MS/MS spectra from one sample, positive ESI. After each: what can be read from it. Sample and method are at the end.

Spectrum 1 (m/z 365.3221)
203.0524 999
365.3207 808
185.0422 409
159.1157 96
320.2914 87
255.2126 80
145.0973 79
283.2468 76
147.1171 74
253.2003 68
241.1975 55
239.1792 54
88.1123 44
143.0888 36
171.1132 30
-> Tentative composition C27H41+. Possibly formed in the source. Observed at 697 s.

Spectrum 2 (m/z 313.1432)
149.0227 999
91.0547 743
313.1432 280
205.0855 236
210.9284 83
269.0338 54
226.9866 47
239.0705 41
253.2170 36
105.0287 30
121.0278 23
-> [M+H]+ of C19H20O4; probably Benzyl butyl phthalate, CCCCOC(=O)c1ccccc1C(=O)OCc1ccccc1 or a near isomer. Likely class: Benzene and substituted derivatives. Observed at 717 s.
Annotated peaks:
313.1432: C19H21O4+ (precursor)
239.0705: C15H11O3+ (loss of C4H10O)
205.0855: C12H13O3+
149.0227: C8H5O3+
91.0547: C7H7+
Candidates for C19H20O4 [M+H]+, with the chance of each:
Benzyl butyl phthalate, CCCCOC(=O)c1ccccc1C(=O)OCc1ccccc1, p=45%
something else, p=55%

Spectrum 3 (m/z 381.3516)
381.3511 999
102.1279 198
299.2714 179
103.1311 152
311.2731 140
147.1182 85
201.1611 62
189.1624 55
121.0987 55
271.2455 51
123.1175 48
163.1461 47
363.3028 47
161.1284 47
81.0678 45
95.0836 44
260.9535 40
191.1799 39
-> Small ions: 123.1175 C9H15+, 102.1279 C6H16N+. Formula: undetermined. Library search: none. Observed at 710 s.

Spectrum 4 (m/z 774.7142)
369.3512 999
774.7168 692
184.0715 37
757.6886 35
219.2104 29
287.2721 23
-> Tentatively the lipid CE 26:4 (C53H88O2, [M+NH4]+). Observed at 685 s.
Annotated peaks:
774.7168: C53H92NO2+ (precursor)
369.3512: C27H45+

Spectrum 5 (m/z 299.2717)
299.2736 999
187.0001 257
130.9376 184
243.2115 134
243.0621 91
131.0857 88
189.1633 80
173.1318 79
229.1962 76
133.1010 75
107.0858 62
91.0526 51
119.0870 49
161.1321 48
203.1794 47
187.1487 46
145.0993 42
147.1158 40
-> Small ions: 161.1321 C12H17+, 133.1010 C10H13+, 131.0857 C10H11+, 107.0858 C8H11+. Formula: undetermined. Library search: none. Observed at 656 s.

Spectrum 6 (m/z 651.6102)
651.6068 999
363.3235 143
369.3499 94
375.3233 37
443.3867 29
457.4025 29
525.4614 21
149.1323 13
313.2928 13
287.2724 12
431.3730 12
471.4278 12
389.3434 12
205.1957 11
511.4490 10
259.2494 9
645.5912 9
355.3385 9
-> Probably CE 18:1, C45H78O2, as [M+H]+. Observed at 657 s.
Annotated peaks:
651.6068: C45H79O2+ (precursor)
511.4490: C35H59O2+
457.4025: C31H53O2+
443.3867: C30H51O2+
389.3434: C26H45O2+
375.3233: C25H43O2+
369.3499: C27H45+
363.3235: C24H43O2+
287.2724: C21H35+
205.1957: C15H25+
149.1323: C11H17+

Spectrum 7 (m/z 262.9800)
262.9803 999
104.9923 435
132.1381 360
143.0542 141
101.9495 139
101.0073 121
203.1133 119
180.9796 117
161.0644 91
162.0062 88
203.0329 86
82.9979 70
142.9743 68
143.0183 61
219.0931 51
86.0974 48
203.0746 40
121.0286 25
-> Formula: undetermined. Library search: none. Observed at 718 s.

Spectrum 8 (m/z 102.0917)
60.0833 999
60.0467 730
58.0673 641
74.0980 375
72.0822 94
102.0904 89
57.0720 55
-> Tentative composition C5H12NO+. Observed at 679 s.

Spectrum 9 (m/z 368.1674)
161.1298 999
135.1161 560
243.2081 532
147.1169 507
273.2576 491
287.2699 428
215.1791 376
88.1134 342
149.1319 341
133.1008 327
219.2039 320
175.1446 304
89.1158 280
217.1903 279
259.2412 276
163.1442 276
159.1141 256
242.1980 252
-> Small ions: 149.1319 C11H17+, 147.1169 C11H15+, 133.1008 C10H13+. Formula: undetermined. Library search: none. Observed at 656 s.

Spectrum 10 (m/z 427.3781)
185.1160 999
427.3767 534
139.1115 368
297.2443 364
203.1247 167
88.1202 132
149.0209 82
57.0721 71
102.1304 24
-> Tentative composition C26H51O4+. The call may need more than this one scan. Observed at 669 s.
Annotated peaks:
427.3767: C26H51O4+ (precursor)
185.1160: C10H17O3+
139.1115: C9H15O+
Candidates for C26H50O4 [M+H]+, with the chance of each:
Dioctyl sebacate, CCCCCCCCOC(=O)CCCCCCCCC(=O)OCCCCCCCC, p=16%
something else, p=84%

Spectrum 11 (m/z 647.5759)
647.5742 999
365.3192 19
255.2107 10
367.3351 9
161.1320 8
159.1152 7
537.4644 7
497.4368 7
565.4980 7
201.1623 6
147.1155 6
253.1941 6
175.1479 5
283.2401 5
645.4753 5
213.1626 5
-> Tentative composition C45H75O2+. Observed at 695 s.
Annotated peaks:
647.5742: C45H75O2+ (precursor)
565.4980: C39H65O2+ (loss of C6H10)
537.4644: C37H61O2+
497.4368: C34H57O2+
367.3351: C27H43+
365.3192: C27H41+
283.2401: C21H31+
255.2107: C19H27+
253.1941: C19H25+
213.1626: C16H21+
201.1623: C15H21+
175.1479: C13H19+
161.1320: C12H17+
147.1155: C11H15+

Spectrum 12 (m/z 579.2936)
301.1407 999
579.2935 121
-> Tentative composition C32H44NaO8+. Observed at 713 s.
Annotated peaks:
579.2935: C32H44NaO8+ (precursor)
301.1407: C16H22NaO4+

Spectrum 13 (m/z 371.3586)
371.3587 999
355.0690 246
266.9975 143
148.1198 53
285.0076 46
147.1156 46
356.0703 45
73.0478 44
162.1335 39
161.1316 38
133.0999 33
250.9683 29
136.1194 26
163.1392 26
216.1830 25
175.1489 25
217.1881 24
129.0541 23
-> Formula: undetermined. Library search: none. Observed at 679 s.

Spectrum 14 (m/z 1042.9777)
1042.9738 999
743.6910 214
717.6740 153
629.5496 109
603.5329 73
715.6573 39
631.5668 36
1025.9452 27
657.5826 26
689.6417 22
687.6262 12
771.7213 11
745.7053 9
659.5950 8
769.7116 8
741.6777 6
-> Tentative composition C67H128NO6+. Observed at 712 s.
Annotated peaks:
1042.9738: C67H128NO6+ (precursor)
1025.9452: C67H125O6+ (loss of NH3)
771.7213: C51H95O4+
745.7053: C49H93O4+
743.6910: C49H91O4+
717.6740: C47H89O4+
715.6573: C47H87O4+
689.6417: C45H85O4+
687.6262: C45H83O4+
657.5826: C43H77O4+
631.5668: C41H75O4+
629.5496: C41H73O4+
603.5329: C39H71O4+

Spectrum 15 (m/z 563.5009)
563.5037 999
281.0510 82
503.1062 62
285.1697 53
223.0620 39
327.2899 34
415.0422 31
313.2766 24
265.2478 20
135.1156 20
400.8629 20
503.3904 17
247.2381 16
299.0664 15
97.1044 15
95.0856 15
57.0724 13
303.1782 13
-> Small ions: 95.0856 C7H11+. Formula: undetermined. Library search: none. Observed at 684 s.

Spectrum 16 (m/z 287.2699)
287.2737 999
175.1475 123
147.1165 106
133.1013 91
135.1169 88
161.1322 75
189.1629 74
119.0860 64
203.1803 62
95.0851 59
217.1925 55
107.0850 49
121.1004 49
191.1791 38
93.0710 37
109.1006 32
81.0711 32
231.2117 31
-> Small ions: 109.1006 C8H13+, 95.0851 C7H11+. Formula: undetermined. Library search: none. Observed at 659 s.

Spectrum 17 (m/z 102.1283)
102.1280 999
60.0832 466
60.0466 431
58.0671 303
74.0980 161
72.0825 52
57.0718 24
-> Tentative composition C6H16N+. Much of the strong signal is not assigned to this ion. Observed at 702 s.

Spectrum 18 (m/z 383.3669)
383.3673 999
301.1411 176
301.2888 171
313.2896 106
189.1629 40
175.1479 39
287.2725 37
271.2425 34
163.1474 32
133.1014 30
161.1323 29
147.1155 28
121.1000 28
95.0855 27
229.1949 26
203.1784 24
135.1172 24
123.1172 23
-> Small ions: 163.1474 C12H19+, 161.1323 C12H17+, 135.1172 C10H15+, 133.1014 C10H13+, 123.1172 C9H15+, 95.0855 C7H11+. Formula: undetermined. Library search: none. Observed at 687 s.

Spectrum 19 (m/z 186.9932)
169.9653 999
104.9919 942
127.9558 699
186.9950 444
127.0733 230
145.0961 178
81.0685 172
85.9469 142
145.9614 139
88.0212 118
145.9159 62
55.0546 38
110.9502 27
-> Neutral losses: NH3 to 169.9653. Formula: undetermined. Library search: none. Observed at 684 s.

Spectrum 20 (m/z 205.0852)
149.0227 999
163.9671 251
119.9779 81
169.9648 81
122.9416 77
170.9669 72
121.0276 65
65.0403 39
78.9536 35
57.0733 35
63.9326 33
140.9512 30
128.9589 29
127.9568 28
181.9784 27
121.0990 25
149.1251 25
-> [M+H-H2O]+ of C12H14O4; probably Monobutyl phthalate, CCCCOC(=O)c1ccccc1C(=O)O or a near isomer. Likely class: Benzene and substituted derivatives. Observed at 669 s.
Annotated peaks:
149.0227: C8H5O3+ (loss of C4H8)
121.0276: C7H5O2+ (loss of C5H8O)
Candidates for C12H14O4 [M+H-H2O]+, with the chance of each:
Monobutyl phthalate, CCCCOC(=O)c1ccccc1C(=O)O, p=39%
something else, p=61%

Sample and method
Organism or sample type: Homo sapiens
Material: cells
Method: QTOF positive mode
Genotype: GCKR P446L variant overexpression
Medium: delipidated serum DMEM
Strain: Huh7 Lok cell line
Dose: 200 uM
Treatment: oleic acid
Time: 24 h
Study: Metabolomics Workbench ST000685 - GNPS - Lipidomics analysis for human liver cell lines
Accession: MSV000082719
